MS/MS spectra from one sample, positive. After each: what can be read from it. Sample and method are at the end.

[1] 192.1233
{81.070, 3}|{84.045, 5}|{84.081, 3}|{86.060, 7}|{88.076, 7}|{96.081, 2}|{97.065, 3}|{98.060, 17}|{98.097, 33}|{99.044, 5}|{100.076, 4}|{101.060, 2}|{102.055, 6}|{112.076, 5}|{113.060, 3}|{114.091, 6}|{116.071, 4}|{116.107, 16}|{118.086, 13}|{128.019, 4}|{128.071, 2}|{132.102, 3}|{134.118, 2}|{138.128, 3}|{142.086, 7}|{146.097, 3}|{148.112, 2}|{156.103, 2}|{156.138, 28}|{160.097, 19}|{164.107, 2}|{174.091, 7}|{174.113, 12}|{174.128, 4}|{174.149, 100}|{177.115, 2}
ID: C8H18NO4+; most likely C8H17NO4 as [M+H]+. No structure assigned. Eluted at 0.7 min.

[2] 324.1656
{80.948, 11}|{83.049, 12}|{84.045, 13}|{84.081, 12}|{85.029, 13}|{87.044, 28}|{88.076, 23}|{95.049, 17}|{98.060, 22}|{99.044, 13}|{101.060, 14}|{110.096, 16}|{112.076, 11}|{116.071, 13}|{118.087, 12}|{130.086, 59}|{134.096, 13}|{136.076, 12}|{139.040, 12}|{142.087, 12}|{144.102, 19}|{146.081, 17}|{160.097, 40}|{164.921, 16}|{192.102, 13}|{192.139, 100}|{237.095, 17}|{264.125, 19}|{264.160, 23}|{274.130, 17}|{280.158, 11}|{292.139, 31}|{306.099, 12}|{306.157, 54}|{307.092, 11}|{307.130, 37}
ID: C13H26NO8+; most likely C13H25NO8 as [M+H]+. No structure assigned. This scan alone may not settle the call. Confidence 0.89. Eluted at 0.7 min.
Fragment ions: 83.049 C5H7O+; 84.045 C4H6NO+; 84.081 C5H10N+; 85.029 C4H5O2+; 87.044 C4H7O2+; 88.076 C4H10NO+; 95.049 C6H7O+; 98.060 C5H8NO+; 99.044 C5H7O2+; 101.060 C5H9O2+; 110.096 C7H12N+; 112.076 C6H10NO+; 116.071 C5H10NO2+; 118.087 C5H12NO2+; 130.086 C6H12NO2+; 134.096 C9H12N+; 136.076 C8H10NO+; 139.040 C7H7O3+; 142.087 C7H12NO2+; 144.102 C7H14NO2+; 146.081 C6H12NO3+; 160.097 C7H14NO3+; 192.102 C11H14NO2+; 192.139 C12H18NO+; 274.130 C12H20NO6+ (loss of CH6O2); 292.139 C12H22NO7+ (loss of CH4O)

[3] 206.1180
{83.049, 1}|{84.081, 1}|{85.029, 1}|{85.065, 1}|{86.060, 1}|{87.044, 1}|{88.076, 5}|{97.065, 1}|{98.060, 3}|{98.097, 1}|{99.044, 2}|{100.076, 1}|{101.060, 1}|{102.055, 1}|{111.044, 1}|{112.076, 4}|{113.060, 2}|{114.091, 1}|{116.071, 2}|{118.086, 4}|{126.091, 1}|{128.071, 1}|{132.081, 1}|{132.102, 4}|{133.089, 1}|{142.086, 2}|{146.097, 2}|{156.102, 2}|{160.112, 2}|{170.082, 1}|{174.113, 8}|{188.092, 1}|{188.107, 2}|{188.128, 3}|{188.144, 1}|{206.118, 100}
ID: Ion formula probably C12H16NO2+. Confidence 0.81. Eluted at 0.7 min.
Fragment ions: 83.049 C5H7O+; 84.081 C5H10N+; 85.029 C4H5O2+; 85.065 C5H9O+; 86.060 C4H8NO+; 87.044 C4H7O2+; 88.076 C4H10NO+; 97.065 C6H9O+; 98.060 C5H8NO+; 98.097 C6H12N+; 99.044 C5H7O2+; 100.076 C5H10NO+; 101.060 C5H9O2+; 102.055 C4H8NO2+; 111.044 C6H7O2+ (loss of C6H9N); 112.076 C6H10NO+ (loss of C6H6O); 113.060 C6H9O2+ (loss of C6H7N); 114.091 C6H12NO+ (loss of C6H4O); 116.071 C5H10NO2+ (loss of C7H6); 118.086 C5H12NO2+ (loss of C7H4); 126.091 C7H12NO+ (loss of C5H4O); 128.071 C6H10NO2+ (loss of C6H6); 132.081 C9H10N+ (loss of C3H6O2); 142.086 C7H12NO2+ (loss of C5H4); 146.097 C10H12N+ (loss of C2H4O2); 156.102 C8H14NO2+ (loss of C4H2); 160.112 C11H14N+ (loss of CH2O2); 188.107 C12H14NO+ (loss of H2O); 206.118 C12H16NO2+ (precursor)

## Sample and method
Source given for the study: Ocean Environmental Samples
Instrument: Q Exactive
Sample metadata: method: Q Exactive
Data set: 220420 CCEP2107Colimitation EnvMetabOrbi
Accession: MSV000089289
